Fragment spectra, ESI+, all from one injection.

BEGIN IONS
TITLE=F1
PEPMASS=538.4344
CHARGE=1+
133.088 381
95.086 128 C7H11+
89.060 999
85.102 310 C6H13+
85.029 257 C4H5O2+
81.071 266 C6H9+
73.029 817 C3H5O2+
71.086 341 C5H11+
69.071 294 C5H9+
57.071 394 C4H9+
END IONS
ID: Ion formula probably C28H60NO8+. Confidence 0.74. tR 349 s.

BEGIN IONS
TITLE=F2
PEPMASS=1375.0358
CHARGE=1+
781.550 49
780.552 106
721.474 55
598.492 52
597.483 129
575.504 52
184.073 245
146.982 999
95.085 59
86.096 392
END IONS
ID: Fragments with one fitting formula: 95.085 C7H11+, 86.096 C5H12N+. No confident formula. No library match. tR 350 s.

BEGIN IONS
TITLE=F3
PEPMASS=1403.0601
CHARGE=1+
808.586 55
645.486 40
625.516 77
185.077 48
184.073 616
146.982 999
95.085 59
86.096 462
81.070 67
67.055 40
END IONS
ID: Fragments with one fitting formula: 95.085 C7H11+, 86.096 C5H12N+, 81.070 C6H9+. No confident formula. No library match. tR 350 s.

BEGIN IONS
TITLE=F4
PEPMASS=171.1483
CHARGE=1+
171.149 999 C9H19N2O+ (precursor)
132.103 21
130.062 49
90.075 23
89.071 875 C3H9N2O+
86.097 151 C5H12N+
83.086 149 C6H11+
73.048 16
72.045 550 C3H6NO+
55.055 57 C4H7+
END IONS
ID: C9H19N2O+; most likely C9H18N2O as [M+H]+. No structure assigned. Confidence 0.88. tR 350 s.
Candidates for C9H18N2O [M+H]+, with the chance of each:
0.30 3-Cyclohexyl-1,1-dimethylurea, CN(C)C(=O)NC1CCCCC1
0.70 other

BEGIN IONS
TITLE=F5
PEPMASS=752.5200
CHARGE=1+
693.445 74 C37H67NaO8P+
570.452 61
569.452 150
184.073 239
146.982 999 C2H5NaO4P+
95.085 127 C7H11+
86.096 490 C5H12N+
81.070 113 C6H9+
67.054 72 C5H7+
57.070 71 C4H9+
END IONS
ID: C40H76NNaO8P+; most likely C40H76NO8P as [M+Na]+. No structure assigned. Class: Glycerophospholipids. Confidence 0.88. tR 350 s.

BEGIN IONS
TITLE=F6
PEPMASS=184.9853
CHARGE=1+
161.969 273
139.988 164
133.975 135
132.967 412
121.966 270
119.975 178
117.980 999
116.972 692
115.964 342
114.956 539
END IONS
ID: Likely inorganic or metal-containing ion. Confidence 0.80. tR 351 s.

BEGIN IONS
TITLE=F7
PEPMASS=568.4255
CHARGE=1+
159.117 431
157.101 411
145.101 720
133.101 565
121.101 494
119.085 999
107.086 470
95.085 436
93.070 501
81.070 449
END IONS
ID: Fragments with one fitting formula: 159.117 C12H15+, 157.101 C12H13+, 145.101 C11H13+, 133.101 C10H13+, 121.101 C9H13+, 119.085 C9H11+, 107.086 C8H11+, 95.085 C7H11+, 93.070 C7H9+, 81.070 C6H9+. No confident formula. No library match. tR 351 s.

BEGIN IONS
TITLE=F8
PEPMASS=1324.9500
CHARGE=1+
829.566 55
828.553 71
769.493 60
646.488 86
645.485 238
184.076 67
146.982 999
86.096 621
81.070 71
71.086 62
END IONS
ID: Fragments with one fitting formula: 86.096 C5H12N+, 81.070 C6H9+, 71.086 C5H11+. No confident formula. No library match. tR 351 s.

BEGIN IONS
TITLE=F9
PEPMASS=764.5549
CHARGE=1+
705.483 108 C39H71NaO7P+
279.267 154
184.073 999
146.982 980 C2H5NaO4P+
95.085 151 C7H11+
86.096 652 C5H12N+
81.070 145 C6H9+
71.086 109 C5H11+
67.054 122 C5H7+
57.070 116 C4H9+
END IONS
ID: Ion formula probably C42H80NNaO7P+. Class: Glycerophospholipids. Confidence 0.85. tR 352 s.

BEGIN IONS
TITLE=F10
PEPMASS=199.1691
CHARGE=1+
163.148 974 C12H19+
121.101 433 C9H13+
107.085 616 C8H11+
97.101 722 C7H13+
95.085 407 C7H11+
83.086 999 C6H11+
81.070 562 C6H9+
74.097 498
69.070 483 C5H9+
55.055 426 C4H7+
END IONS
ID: [M+H]+ of C12H22O2; a weak lead is 5-Dodecanolide, CCCCCCCC1CCCC(=O)O1 or something close to it. Confidence 0.69. tR 352 s.
Candidates, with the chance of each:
0.36 5-Dodecanolide, CCCCCCCC1CCCC(=O)O1 as [M+H]+
0.13 gamma-Dodecalactone, CCCCCCCCC1CCC(=O)O1 as [M+H]+
0.08 7-Hexyloxepan-2-one, CCCCCCC1CCCCC(=O)O1 as [M+H]+
0.03 hydroxydodecanoate, CC(O)CCCCCCCCCC(=O)O as [M+H-H2O]+
0.40 other

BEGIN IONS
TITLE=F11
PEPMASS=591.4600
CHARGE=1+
591.458 999 C36H63O6+ (precursor)
557.466 250
339.250 799
337.241 335
97.102 281 C7H13+
95.085 518 C7H11+
93.071 260 C7H9+
83.086 359 C6H11+
81.071 376 C6H9+
67.055 287 C5H7+
END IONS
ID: Ion formula probably C36H63O6+. A better scan would help confirm this. Confidence 0.55. tR 352 s.

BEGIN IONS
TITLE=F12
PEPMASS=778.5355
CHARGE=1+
721.477 15
598.487 19
597.484 37
184.073 999
146.982 269 C2H5NaO4P+
125.000 40
95.085 25
86.096 203 C5H12N+
81.070 23
60.081 18
END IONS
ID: Composition C42H78NNaO8P+; not identified further. Class: Glycerophospholipids. A better scan would help confirm this. Confidence 0.92. tR 353 s.

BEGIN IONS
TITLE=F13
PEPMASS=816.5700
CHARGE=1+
185.077 79
184.073 999 C5H15NO4P+
146.982 483
125.000 48 C2H6O4P+
86.096 394 C5H12N+
83.085 57 C6H11+
81.070 44 C6H9+
71.086 47 C5H11+
69.070 51 C5H9+
57.070 79 C4H9+
END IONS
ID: Likely the lipid PC 36:3;O2 (C44H82NO10P, [M+H]+). Confidence 0.81. tR 353 s.

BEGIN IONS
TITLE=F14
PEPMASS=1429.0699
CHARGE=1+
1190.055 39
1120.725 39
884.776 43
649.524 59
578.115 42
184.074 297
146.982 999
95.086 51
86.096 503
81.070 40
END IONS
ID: Fragments with one fitting formula: 95.086 C7H11+, 86.096 C5H12N+. No confident formula. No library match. tR 354 s.

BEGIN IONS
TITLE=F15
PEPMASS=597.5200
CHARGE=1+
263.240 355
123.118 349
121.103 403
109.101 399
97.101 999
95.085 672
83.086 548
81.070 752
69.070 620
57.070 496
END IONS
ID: Fragments with one fitting formula: 109.101 C8H13+, 97.101 C7H13+, 95.085 C7H11+, 83.086 C6H11+, 81.070 C6H9+, 69.070 C5H9+, 57.070 C4H9+. No confident formula. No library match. tR 355 s.

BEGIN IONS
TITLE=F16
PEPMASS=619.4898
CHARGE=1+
619.490 701 C36H68NaO6+ (precursor)
341.256 19
340.253 213
339.250 999 C18H36NaO4+
338.239 20
337.235 56 C18H34NaO4+
73.028 10
END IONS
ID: Ion formula probably C36H68NaO6+. Confidence 0.61. tR 356 s.

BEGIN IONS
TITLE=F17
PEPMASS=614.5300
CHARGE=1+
299.257 758 C18H35O3+
281.247 840 C18H33O2+
263.236 801 C18H31O+
245.226 654 C18H29+
111.117 534 C8H15+
97.101 999 C7H13+
95.085 512 C7H11+
83.086 849 C6H11+
81.070 601 C6H9+
69.070 742 C5H9+
END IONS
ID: Ion formula probably C36H72NO6+. Confidence 0.62. tR 356 s.

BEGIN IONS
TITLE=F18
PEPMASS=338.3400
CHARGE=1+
338.341 999 C22H44NO+ (precursor)
321.314 344 C22H41O+
303.303 289 C22H39+
97.101 640 C7H13+
95.085 451 C7H11+
83.086 707 C6H11+
81.070 395 C6H9+
71.086 390 C5H11+
69.070 604 C5H9+
57.070 519 C4H9+
END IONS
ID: C22H44NO+; most likely C22H43NO as [M+H]+. No structure assigned. Class: Fatty Acyls. Confidence 0.93. tR 357 s.

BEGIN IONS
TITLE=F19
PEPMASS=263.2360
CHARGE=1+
263.236 999 C18H31O+ (precursor)
245.225 467 C18H29+
161.134 231
147.118 231
135.119 219
123.118 233
109.102 328 C8H13+
95.086 580 C7H11+
81.070 523 C6H9+
67.054 363 C5H7+
END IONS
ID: Composition C18H31O+; not identified further. Class: Fatty Acyls. Confidence 1.00. tR 358 s.

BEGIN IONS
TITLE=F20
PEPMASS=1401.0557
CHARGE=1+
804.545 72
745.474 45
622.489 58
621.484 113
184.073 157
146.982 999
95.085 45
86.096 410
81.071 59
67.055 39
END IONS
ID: Fragments with one fitting formula: 86.096 C5H12N+, 81.071 C6H9+. No confident formula. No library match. tR 359 s.

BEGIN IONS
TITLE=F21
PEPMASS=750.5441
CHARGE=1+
390.276 495
361.274 999 C23H37O3+
184.073 997 C5H15NO4P+
146.982 844
119.087 398
95.085 574 C7H11+
91.054 573 C7H7+
86.097 414 C5H12N+
81.070 549 C6H9+
67.055 480 C5H7+
END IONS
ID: Ion formula probably C43H77NO7P+. Class: Glycerophospholipids. A better scan would help confirm this. Confidence 0.84. tR 360 s.

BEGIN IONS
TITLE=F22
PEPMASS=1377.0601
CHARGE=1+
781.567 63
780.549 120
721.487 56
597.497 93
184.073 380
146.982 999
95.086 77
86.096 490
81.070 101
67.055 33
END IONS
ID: Fragments with one fitting formula: 95.086 C7H11+, 86.096 C5H12N+, 81.070 C6H9+. No confident formula. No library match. tR 360 s.

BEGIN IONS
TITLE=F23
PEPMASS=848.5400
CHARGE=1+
782.583 32
780.561 30
599.507 29
597.492 33
250.255 45
184.073 999
146.982 765 C2H5NaO4P+
125.001 33
95.086 107 C7H11+
86.096 521 C5H12N+
END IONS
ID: Ion formula probably C45H80NNaO10P+. Another ion of the same compound would help confirm this. Confidence 0.73. tR 363 s.

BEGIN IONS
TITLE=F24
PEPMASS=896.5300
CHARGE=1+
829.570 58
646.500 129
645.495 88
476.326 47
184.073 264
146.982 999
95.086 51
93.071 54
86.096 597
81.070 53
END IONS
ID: Fragments with one fitting formula: 95.086 C7H11+, 93.071 C7H9+, 86.096 C5H12N+, 81.070 C6H9+. No confident formula. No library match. tR 364 s.

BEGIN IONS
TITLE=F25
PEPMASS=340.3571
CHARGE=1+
340.357 999 C22H46NO+ (precursor)
299.317 11
298.314 13
262.256 12
184.076 35
88.076 155 C4H10NO+
71.086 13 C5H11+
71.050 30 C4H7O+
60.045 12 C2H6NO+
57.071 20 C4H9+
END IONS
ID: [M+H]+ of C22H45NO; a weak lead is N-octadecylbutanamide, CCCCCCCCCCCCCCCCCCNC(=O)CCC or something close to it. Confidence 0.51. tR 364 s.
Candidates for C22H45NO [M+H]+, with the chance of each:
0.38 N-octadecylbutanamide, CCCCCCCCCCCCCCCCCCNC(=O)CCC
0.18 Docosanamide, CCCCCCCCCCCCCCCCCCCCCC(N)=O
0.03 2-methyl-N-octadecylpropanamide, CCCCCCCCCCCCCCCCCCNC(=O)C(C)C
0.41 other

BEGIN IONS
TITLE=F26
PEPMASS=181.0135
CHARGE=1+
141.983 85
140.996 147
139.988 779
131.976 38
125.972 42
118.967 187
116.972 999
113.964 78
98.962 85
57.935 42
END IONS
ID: Likely inorganic or metal-containing ion. Confidence 0.80. tR 368 s.

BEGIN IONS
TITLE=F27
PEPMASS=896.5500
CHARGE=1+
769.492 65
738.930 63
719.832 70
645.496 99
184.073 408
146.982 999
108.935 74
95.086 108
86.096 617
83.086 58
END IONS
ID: Fragments with one fitting formula: 95.086 C7H11+, 86.096 C5H12N+, 83.086 C6H11+. No confident formula. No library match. tR 372 s.

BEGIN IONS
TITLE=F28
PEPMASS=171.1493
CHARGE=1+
171.149 999 C9H19N2O+ (precursor)
132.103 27
130.062 27
92.124 19
90.075 20
89.071 830 C3H9N2O+
86.097 128 C5H12N+
83.086 124 C6H11+
72.045 467 C3H6NO+
55.055 28
END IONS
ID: C9H19N2O+; most likely C9H18N2O as [M+H]+. No structure assigned. Confidence 0.89. tR 375 s.
Candidates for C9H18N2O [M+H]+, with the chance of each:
0.28 3-Cyclohexyl-1,1-dimethylurea, CN(C)C(=O)NC1CCCCC1
0.72 other

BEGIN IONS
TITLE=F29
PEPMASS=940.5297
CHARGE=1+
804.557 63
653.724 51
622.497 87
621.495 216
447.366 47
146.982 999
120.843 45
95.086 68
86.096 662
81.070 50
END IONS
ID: Fragments with one fitting formula: 95.086 C7H11+, 86.096 C5H12N+, 81.070 C6H9+. No confident formula. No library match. tR 375 s.

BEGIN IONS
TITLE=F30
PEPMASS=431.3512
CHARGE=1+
207.103 137
193.088 53
179.072 64
168.076 57
167.070 999 C9H11O3+
165.093 148
151.077 239
85.102 161 C6H13+
71.086 196 C5H11+
57.070 255 C4H9+
END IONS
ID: C28H47O3+; most likely C28H46O3 as [M+H]+. No structure assigned. Confidence 0.74. tR 376 s.
Candidates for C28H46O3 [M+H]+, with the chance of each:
0.25 CC(=CCC1=C(O)C(C)=C(C)C(=O)C1=O)CCCC(C)CCCC(C)CCCC(C)C
0.19 CC1=C(C)C2=C(CCC(C)(CCCC(C)CCCC(C)CCCC(C)C)O2)C(=O)C1=O
0.03 2-hexadecyl-2,7,8-trimethyl-3,4-dihydrochromene-5,6-dione, CCCCCCCCCCCCCCCCC1(C)CCC2=C(O1)C(C)=C(C)C(=O)C2=O
0.53 other

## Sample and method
Organism or sample type: Homo sapiens
Mass spectrometer: Q Exactive
Preparation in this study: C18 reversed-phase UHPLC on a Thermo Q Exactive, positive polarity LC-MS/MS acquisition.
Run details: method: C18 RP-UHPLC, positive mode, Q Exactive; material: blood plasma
Project: ONR HumanStudy
Tags: Sleep
